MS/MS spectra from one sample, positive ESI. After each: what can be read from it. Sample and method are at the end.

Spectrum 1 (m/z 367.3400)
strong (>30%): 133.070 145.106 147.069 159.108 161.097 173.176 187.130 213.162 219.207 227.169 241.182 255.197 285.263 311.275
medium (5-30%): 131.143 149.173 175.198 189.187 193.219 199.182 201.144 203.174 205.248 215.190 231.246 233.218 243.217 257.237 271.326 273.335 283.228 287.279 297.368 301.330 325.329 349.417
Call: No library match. Formula: undetermined. Mass differences fit C2H2O to 325.329. Low-mass fragments fit 173.176 C8H21N4+, 131.143 C8H19O+. Observed at 4041 s.

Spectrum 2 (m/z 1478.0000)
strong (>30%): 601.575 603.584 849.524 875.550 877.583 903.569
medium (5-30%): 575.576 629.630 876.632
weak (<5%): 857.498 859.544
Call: Best ion formula, uncertain: C81H148NaO17P2+. A better scan would help confirm this. Some main peaks are unassigned, so the spectrum may be mixed. Observed at 4031 s.

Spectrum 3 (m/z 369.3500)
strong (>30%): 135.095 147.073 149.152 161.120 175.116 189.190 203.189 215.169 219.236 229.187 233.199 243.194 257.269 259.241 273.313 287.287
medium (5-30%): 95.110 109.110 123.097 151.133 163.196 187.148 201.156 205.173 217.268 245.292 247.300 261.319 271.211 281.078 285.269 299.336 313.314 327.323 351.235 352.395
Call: The ion is C27H45+. A better scan would help confirm this. Some main peaks are unassigned, so the spectrum may be mixed. Observed at 4021 s.

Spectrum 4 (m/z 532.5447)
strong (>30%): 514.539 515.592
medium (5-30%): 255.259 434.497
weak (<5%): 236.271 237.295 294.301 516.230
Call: Best ion formula, uncertain: C36H70NO+. Another ion of the same compound would help confirm this. Observed at 4068 s.

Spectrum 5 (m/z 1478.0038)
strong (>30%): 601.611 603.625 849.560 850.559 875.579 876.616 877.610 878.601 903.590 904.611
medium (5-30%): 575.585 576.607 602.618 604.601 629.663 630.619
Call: Best ion formula, uncertain: C81H148NaO17P2+. A better scan would help confirm this. Some main peaks are unassigned, so the spectrum may be mixed. Observed at 4027 s.

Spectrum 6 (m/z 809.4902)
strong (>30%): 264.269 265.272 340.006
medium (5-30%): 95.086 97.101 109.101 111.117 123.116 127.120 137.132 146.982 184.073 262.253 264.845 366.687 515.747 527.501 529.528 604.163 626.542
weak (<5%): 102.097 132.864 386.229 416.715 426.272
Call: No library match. Formula: undetermined. Low-mass fragments fit 137.132 C10H17+, 123.116 C9H15+, 111.117 C8H15+, 109.101 C8H13+, 97.101 C7H13+, 95.086 C7H11+. Observed at 4047 s.

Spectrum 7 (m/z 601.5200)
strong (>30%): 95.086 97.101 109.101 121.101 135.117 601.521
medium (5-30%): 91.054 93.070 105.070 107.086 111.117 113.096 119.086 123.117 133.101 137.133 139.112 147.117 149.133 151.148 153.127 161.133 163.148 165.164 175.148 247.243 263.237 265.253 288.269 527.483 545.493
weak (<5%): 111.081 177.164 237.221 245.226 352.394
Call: C39H69O4+; most likely C39H70O5 as [M+H-H2O]+. No structure assigned. Observed at 4034 s.
Annotated peaks: 91.054 C7H7+ | 93.070 C7H9+ | 95.086 C7H11+ | 97.101 C7H13+ | 105.070 C8H9+ | 107.086 C8H11+ | 109.101 C8H13+ | 111.081 C7H11O+ | 111.117 C8H15+ | 113.096 C7H13O+ | 119.086 C9H11+ | 121.101 C9H13+ | 123.117 C9H15+ | 133.101 C10H13+ | 135.117 C10H15+ | 137.133 C10H17+ | 139.112 C9H15O+ | 147.117 C11H15+ | 149.133 C11H17+ | 151.148 C11H19+ | 153.127 C10H17O+ | 161.133 C12H17+ | 163.148 C12H19+ | 165.164 C12H21+ | 175.148 C13H19+ | 177.164 C13H21+ | 237.221 C16H29O+ | 245.226 C18H29+ | 247.243 C18H31+ | 263.237 C18H31O+ | 265.253 C18H33O+ | 527.483 C36H63O2+ (C3H6O2 lost) | 545.493 C36H65O3+ (C3H4O lost) | 601.521 C39H69O4+ (precursor)

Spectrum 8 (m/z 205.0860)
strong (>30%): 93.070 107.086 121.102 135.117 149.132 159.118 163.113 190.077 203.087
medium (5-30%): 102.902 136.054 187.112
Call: Best ion formula, uncertain: C12H13O3+. This spectrum alone may not be enough to confirm it. Observed at 4045 s.

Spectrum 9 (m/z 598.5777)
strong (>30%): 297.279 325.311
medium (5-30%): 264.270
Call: C37H76NO4+; most likely C37H72O4 as [M+NH4]+. No structure assigned. Observed at 4046 s.
Chance of each structure for C37H72O4 [M+NH4]+: 2-hexadecanoyloxypropyl octadecanoate, CCCCCCCCCCCCCCCCCC(=O)OCC(C)OC(=O)CCCCCCCCCCCCCCC: 0.23 | 1-hexadecanoyloxypropan-2-yl octadecanoate, CCCCCCCCCCCCCCCCCC(=O)OC(C)COC(=O)CCCCCCCCCCCCCCC: 0.17 | 3-hexadecanoyloxypropyl octadecanoate, CCCCCCCCCCCCCCCCCC(=O)OCCCOC(=O)CCCCCCCCCCCCCCC: 0.03 | not listed: 0.57
Annotated peaks: 264.270 C18H34N+ | 297.279 C19H37O2+ | 325.311 C21H41O2+

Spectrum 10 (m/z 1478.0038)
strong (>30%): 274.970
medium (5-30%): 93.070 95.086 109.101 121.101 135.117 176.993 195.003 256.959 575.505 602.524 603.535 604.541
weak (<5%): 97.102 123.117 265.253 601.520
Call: A weak lead: CL 72:5, C81H148O17P2, [M+Na]+. A better scan would help confirm this. Observed at 4027 s.
Annotated peaks: 93.070 C7H9+ | 95.086 C7H11+ | 97.102 C7H13+ | 109.101 C8H13+ | 121.101 C9H13+ | 123.117 C9H15+ | 135.117 C10H15+ | 176.993 C3H7NaO5P+ | 195.003 C3H9NaO6P+ | 256.959 C3H8NaO8P2+ | 265.253 C18H33O+ | 274.970 C3H10NaO9P2+

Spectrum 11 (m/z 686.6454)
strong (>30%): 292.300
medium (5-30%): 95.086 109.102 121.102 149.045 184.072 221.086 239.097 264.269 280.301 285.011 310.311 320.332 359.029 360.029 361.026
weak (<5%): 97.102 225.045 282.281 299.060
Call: Likely the lipid Cer 45:4;O2 (C45H83NO3, [M+H]+). Observed at 4016 s.
Annotated peaks: 95.086 C7H11+ | 97.102 C7H13+ | 109.102 C8H13+ | 121.102 C9H13+ | 264.269 C18H34N+ | 280.301 C19H38N+ | 282.281 C18H36NO+ | 292.300 C20H38N+ | 310.311 C20H40NO+ | 320.332 C22H42N+

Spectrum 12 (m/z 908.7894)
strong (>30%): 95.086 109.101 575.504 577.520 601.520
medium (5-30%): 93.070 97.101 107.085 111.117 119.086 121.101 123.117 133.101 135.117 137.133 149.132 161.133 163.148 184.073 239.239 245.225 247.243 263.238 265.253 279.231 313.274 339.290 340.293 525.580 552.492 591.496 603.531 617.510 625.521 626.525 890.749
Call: Best ion formula, uncertain: C55H106NO8+. Observed at 4009 s.
Annotated peaks: 93.070 C7H9+ | 95.086 C7H11+ | 97.101 C7H13+ | 107.085 C8H11+ | 109.101 C8H13+ | 111.117 C8H15+ | 119.086 C9H11+ | 121.101 C9H13+ | 123.117 C9H15+ | 133.101 C10H13+ | 135.117 C10H15+ | 137.133 C10H17+ | 149.132 C11H17+ | 161.133 C12H17+ | 163.148 C12H19+ | 184.073 C9H12O4+• | 247.243 C18H31+ | 263.238 C18H31O+ | 265.253 C18H33O+ | 279.231 C18H31O2+ | 313.274 C19H37O3+ | 339.290 C21H39O3+ | 575.504 C37H67O4+ | 577.520 C37H69O4+

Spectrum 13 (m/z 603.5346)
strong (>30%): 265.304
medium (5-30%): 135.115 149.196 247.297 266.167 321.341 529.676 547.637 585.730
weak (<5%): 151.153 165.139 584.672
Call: Best ion formula, uncertain: C39H71O4+. Observed at 4026 s.

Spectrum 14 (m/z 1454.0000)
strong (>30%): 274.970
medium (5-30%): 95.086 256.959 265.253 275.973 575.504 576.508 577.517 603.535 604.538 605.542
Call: A weak lead: CL 70:4, C79H146O17P2, [M+Na]+. What was isolated is the M+2 isotope of that ion. Observed at 4045 s.

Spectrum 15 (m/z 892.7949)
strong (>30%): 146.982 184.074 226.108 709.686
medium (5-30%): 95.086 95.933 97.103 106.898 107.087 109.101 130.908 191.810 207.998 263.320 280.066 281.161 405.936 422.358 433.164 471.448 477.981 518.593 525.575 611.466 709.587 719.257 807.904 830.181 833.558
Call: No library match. Formula: undetermined. Low-mass fragments fit 109.101 C8H13+, 107.087 C8H11+, 95.086 C7H11+. Observed at 4042 s.

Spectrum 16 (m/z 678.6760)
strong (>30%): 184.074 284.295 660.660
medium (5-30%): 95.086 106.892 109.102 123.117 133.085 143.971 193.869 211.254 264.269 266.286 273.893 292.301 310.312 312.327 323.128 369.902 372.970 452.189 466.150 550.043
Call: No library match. Formula: undetermined. Low-mass fragments fit 123.117 C9H15+, 109.102 C8H13+, 95.086 C7H11+. Observed at 4036 s.

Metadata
Source: Homo sapiens
MS platform: LTQ Orbitrap Velos
Study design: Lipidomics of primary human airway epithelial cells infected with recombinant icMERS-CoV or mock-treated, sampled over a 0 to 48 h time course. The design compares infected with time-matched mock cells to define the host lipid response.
Method: lipidomics, positive mode, LC-MS/MS, LTQ Orbitrap Velos
Treatment: icMERS-CoV infection
Material: primary human airway epithelial cells
Extract: MPLEx chloroform/methanol, lipid phase
Time: 48 h
Title: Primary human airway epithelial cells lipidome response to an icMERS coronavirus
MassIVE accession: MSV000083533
